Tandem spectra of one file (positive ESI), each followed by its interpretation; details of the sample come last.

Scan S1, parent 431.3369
[75.045]=1000 "C3H7O2+"
[81.070]=550 "C6H9+"
[83.086]=388 "C6H11+"
[93.070]=262 "C7H9+"
[95.086]=682 "C7H11+"
[97.102]=334 "C7H13+"
[107.086]=319 "C8H11+"
[109.101]=408 "C8H13+"
[119.086]=202 "C9H11+"
[121.101]=471 "C9H13+"
[125.096]=222
[131.070]=645 "C6H11O3+"
[135.117]=381 "C10H15+"
[149.134]=223
[247.242]=225
[265.252]=491 "C18H33O+"
[339.289]=277 "C21H39O3+"
[413.327]=283 "C24H45O5+"
[M+H]+ of C24H46O6; a weak lead is Diglyceryl monooleate, CCCCCCCCC=CCCCCCCCC(=O)OCC(O)COCC(O)CO or something close to it. Likely class: Glycerolipids. Retention 5.1 min.
Chance of each structure for C24H46O6 [M+H]+: 22% Diglyceryl monooleate, CCCCCCCCC=CCCCCCCCC(=O)OCC(O)COCC(O)CO; 4% CCCCCCCCC=CCCCCCCCC(=O)OC(CO)COCC(O)CO; 4% [2-(2,3-dihydroxypropoxy)-3-hydroxypropyl] octadec-9-enoate, CCCCCCCCC=CCCCCCCCC(=O)OCC(CO)OCC(O)CO; 3% CCCCCCCCC=CCCCCCCCC(=O)OC(O)CCOCCC(O)O; 67% something else

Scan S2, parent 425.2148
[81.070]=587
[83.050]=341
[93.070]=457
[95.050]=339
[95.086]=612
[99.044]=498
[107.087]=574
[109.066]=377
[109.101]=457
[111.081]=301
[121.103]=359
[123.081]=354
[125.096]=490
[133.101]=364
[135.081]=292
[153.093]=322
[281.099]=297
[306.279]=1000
Small ions: 135.081 C9H11O+, 133.101 C10H13+, 111.081 C7H11O+, 109.101 C8H13+, 99.044 C5H7O2+, 95.086 C7H11+, 95.050 C6H7O+, 93.070 C7H9+, 83.050 C5H7O+, 81.070 C6H9+. Retention 5.0 min.

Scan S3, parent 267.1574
[81.070]=201 "C6H9+"
[83.086]=157 "C6H11+"
[85.102]=115 "C6H13+"
[93.070]=123 "C7H9+"
[95.086]=279 "C7H11+"
[97.102]=138 "C7H13+"
[98.985]=1000
[99.081]=160 "C6H11O+"
[107.087]=139
[109.101]=185 "C8H13+"
[113.098]=131
[119.086]=141 "C9H11+"
[121.101]=195 "C9H13+"
[125.096]=101
[133.101]=138 "C10H13+"
[135.117]=159 "C10H15+"
[231.211]=123
[251.201]=224
[M+Na]+ of C13H24O4; best candidate, uncertain: Diethyl azelate, CCOC(=O)CCCCCCCC(=O)OCC. Likely class: Fatty Acyls. Another ion of the same compound would help confirm this. Retention 5.2 min.

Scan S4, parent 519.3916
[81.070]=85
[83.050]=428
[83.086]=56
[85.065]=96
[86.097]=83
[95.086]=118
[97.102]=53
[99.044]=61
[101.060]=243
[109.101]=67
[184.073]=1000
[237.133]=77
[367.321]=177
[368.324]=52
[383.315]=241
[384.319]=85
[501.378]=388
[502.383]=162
Small ions: 109.101 C8H13+, 101.060 C5H9O2+, 99.044 C5H7O2+, 97.102 C7H13+, 95.086 C7H11+, 86.097 C5H12N+, 85.065 C5H9O+, 83.086 C6H11+, 83.050 C5H7O+, 81.070 C6H9+. Retention 5.1 min.

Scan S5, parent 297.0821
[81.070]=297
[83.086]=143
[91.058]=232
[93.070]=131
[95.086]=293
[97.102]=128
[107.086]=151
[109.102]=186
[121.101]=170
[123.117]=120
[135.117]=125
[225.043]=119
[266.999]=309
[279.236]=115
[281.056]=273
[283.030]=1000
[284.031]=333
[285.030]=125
Small ions: 95.086 C7H11+, 93.070 C7H9+, 83.086 C6H11+, 81.070 C6H9+. Retention 5.1 min.

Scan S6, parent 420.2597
[83.050]=81 "C5H7O+"
[101.060]=174 "C5H9O2+"
[105.034]=115 "C7H5O+"
[111.044]=348 "C6H7O2+"
[127.112]=131 "C8H15O+"
[129.055]=232 "C6H9O3+"
[147.065]=83 "C6H11O4+"
[149.060]=1000 "C9H9O2+"
[150.063]=119
[185.081]=305 "C9H13O4+"
[201.148]=140 "C11H21O3+"
[203.091]=355 "C9H15O5+"
[259.117]=547 "C12H19O6+"
[260.121]=80
[275.185]=79 "C14H27O5+"
[385.222]=109 "C20H33O7+"
[403.232]=145 "C20H35O8+"
[404.236]=60
Likely formula C20H34O8 ([M+NH4]+, ion C20H38NO8+). Retention 5.0 min.

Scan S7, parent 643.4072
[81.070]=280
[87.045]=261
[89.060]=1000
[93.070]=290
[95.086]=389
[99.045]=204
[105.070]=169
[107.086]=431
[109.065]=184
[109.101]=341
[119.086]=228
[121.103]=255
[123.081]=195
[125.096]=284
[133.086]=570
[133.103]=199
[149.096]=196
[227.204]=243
Small ions: 119.086 C9H11+, 109.101 C8H13+, 109.065 C7H9O+, 107.086 C8H11+, 105.070 C8H9+, 95.086 C7H11+, 93.070 C7H9+, 89.060 C4H9O2+, 87.045 C4H7O2+, 81.070 C6H9+. Possible markers: 89.060 (polyethylene glycol unit). Retention 5.2 min.

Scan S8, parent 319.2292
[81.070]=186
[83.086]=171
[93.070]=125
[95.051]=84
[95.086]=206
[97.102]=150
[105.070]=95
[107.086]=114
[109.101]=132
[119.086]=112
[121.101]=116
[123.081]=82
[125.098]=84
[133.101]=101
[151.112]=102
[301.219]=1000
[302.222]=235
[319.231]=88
Mass differences fit H2O to 301.219. Formula candidates: C17H35O3S+ (82% of fragment height). Top candidate: [M+H]+ of C17H34O3S. Under C17H35O3S+: peaks explained: 301.219 C17H33O2S+, 151.112 C10H15O+, 133.101 C10H13+, 121.101 C9H13+, 119.086 C9H11+, 109.101 C8H13+, 107.086 C8H11+, 105.070 C8H9+, 97.102 C7H13+, 95.086 C7H11+, 93.070 C7H9+, 83.086 C6H11+, 81.070 C6H9+. Retention 5.0 min.

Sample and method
Species: Homo sapiens
Mass spectrometer: Q Exactive
Material: skin swab
Project: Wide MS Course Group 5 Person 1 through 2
